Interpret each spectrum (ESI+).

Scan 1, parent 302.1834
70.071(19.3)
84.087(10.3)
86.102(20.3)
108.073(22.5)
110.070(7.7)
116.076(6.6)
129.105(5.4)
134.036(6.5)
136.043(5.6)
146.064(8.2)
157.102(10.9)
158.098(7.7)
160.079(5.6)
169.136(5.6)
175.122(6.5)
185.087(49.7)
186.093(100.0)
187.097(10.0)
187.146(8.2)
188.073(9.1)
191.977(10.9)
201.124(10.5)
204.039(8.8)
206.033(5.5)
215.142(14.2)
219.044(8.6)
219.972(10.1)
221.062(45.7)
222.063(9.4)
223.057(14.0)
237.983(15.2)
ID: No confident match or formula. Retention time: 1.3 min.

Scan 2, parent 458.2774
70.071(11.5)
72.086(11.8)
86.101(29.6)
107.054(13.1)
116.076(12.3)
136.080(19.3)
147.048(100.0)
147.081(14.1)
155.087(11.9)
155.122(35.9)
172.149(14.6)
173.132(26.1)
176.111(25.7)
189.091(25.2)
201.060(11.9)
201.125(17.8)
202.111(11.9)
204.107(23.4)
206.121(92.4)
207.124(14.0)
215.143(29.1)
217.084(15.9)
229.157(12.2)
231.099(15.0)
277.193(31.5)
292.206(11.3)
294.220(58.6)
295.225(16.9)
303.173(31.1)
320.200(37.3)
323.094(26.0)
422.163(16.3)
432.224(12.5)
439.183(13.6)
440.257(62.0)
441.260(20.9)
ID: Unknown. Retention time: 3.1 min.

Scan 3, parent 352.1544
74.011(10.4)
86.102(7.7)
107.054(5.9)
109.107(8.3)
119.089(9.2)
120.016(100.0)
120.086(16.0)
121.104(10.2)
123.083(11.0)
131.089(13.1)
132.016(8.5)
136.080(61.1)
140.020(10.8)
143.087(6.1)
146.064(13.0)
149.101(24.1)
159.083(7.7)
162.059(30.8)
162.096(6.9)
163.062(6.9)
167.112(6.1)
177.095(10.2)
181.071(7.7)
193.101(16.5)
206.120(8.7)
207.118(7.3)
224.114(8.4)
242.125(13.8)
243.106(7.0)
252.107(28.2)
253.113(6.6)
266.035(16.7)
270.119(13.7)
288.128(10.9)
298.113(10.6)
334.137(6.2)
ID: Tentative composition C16H22N3O6+. This spectrum alone may not be enough to confirm it. Retention time: 3.2 min.

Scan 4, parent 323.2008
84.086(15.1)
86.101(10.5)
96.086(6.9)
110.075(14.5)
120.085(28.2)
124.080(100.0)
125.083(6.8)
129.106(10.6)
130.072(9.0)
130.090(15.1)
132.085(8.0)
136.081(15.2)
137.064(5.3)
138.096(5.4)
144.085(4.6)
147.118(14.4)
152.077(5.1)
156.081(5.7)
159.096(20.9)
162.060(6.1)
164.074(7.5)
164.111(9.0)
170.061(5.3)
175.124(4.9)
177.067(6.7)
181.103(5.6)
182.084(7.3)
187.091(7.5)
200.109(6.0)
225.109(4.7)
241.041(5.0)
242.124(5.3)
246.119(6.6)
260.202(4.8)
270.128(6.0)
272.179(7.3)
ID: Tentative composition C17H27N2O4+. This spectrum alone may not be enough to confirm it. Much of the strong signal is not assigned to this ion. Retention time: 3.3 min.

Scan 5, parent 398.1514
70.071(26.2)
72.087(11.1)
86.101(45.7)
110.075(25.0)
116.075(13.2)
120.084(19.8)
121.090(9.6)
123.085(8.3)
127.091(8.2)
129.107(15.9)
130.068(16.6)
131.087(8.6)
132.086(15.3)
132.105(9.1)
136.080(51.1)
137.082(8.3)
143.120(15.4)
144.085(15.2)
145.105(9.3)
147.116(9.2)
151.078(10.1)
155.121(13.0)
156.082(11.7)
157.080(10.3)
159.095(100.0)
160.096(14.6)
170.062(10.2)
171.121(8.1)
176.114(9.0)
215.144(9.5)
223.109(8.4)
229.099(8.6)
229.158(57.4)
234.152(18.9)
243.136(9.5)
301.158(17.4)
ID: No annotation. Retention time: 3.6 min.

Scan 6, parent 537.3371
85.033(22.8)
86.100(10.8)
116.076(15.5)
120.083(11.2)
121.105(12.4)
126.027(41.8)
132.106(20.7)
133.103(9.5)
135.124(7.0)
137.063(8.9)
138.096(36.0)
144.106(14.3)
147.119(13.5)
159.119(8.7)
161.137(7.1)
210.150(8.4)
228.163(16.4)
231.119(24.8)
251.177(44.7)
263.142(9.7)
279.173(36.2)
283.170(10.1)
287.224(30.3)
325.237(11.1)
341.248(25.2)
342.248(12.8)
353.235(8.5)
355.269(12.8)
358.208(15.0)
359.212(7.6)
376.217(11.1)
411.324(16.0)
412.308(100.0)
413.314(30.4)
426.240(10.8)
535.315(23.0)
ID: Unassigned. Retention time: 4.9 min.

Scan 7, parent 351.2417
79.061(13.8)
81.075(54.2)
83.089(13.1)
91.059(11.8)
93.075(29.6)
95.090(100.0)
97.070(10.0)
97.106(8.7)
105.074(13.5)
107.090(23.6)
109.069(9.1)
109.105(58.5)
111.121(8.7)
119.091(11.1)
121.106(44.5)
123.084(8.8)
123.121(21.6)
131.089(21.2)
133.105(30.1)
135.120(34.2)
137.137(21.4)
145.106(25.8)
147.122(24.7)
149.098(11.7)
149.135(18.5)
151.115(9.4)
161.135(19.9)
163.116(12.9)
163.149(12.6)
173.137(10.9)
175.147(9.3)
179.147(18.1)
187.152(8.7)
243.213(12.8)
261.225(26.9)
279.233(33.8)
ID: Not annotated. Retention time: 5.7 min.

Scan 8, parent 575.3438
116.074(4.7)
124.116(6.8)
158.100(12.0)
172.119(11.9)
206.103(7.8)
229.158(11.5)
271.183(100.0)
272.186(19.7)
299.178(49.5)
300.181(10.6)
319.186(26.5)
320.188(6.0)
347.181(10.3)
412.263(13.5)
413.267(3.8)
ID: Unknown. Retention time: 6.0 min.

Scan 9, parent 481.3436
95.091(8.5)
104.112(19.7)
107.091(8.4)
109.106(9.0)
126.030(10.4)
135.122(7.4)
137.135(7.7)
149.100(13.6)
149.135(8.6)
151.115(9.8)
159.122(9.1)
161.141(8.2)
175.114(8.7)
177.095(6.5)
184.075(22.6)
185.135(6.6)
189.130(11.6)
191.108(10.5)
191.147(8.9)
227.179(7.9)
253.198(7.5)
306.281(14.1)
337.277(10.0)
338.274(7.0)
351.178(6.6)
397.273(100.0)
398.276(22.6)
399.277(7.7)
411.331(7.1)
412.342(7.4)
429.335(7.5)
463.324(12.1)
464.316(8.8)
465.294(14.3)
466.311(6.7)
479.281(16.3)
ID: No annotation. Retention time: 6.5 min.

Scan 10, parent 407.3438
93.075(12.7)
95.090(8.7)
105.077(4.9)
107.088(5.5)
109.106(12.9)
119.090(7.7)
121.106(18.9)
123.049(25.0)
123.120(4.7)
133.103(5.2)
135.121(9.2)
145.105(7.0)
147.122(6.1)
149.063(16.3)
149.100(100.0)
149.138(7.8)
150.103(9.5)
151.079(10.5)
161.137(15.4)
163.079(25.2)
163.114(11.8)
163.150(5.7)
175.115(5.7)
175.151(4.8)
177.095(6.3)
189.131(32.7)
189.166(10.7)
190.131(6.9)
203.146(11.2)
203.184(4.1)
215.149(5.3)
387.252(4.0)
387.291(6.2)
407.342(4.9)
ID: No annotation. Retention time: 7.4 min.

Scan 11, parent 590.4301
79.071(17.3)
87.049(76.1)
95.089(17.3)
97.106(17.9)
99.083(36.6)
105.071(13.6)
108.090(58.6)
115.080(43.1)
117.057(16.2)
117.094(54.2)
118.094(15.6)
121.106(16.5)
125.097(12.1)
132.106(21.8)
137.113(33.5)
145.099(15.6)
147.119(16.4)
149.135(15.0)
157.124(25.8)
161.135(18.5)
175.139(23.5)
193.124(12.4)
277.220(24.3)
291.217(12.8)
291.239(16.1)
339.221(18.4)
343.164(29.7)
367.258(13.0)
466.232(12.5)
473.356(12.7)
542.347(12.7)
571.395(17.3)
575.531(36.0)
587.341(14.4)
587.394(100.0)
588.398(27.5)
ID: No confident match or formula. Retention time: 8.1 min.

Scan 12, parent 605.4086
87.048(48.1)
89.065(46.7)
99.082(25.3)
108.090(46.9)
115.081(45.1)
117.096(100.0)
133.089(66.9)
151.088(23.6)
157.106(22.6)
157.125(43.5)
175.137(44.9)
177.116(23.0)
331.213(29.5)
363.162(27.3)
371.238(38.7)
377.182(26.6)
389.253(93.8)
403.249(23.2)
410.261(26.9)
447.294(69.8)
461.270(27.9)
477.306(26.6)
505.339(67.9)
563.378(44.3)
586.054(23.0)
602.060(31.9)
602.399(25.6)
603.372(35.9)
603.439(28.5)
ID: Unknown. Retention time: 9.0 min.

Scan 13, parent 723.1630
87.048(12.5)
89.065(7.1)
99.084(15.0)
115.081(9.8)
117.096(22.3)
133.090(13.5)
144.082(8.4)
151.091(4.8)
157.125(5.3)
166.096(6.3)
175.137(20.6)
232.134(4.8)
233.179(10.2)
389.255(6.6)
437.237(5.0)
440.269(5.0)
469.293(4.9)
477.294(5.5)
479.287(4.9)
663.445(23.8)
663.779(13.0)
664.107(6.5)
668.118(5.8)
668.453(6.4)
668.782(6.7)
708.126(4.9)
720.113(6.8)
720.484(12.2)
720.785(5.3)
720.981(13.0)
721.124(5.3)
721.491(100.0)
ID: Unassigned. Retention time: 9.0 min.

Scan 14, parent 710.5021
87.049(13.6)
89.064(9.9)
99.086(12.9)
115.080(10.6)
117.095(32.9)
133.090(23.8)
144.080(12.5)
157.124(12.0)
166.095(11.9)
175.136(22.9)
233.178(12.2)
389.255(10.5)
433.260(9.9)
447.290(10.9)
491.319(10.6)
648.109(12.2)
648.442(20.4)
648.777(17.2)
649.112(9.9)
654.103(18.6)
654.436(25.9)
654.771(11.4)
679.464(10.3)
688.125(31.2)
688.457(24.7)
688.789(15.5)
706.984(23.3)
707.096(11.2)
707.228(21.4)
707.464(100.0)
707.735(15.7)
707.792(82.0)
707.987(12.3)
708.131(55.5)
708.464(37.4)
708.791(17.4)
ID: Neutral losses: CH5N to 679.464, C4H8 to 654.436. Retention time: 9.4 min.

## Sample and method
Organism or sample type: Mus musculus
Instrument: impact
Method: LC-MS C18 positive ESI, maXis Impact
Time: day 17 post-infection
Treatment: uninfected control
Infection phase: post
Health: healthy
Material: feces
Extract: 50% methanol
Latitude and longitude as deposited: 32.84 N, 117.26 W
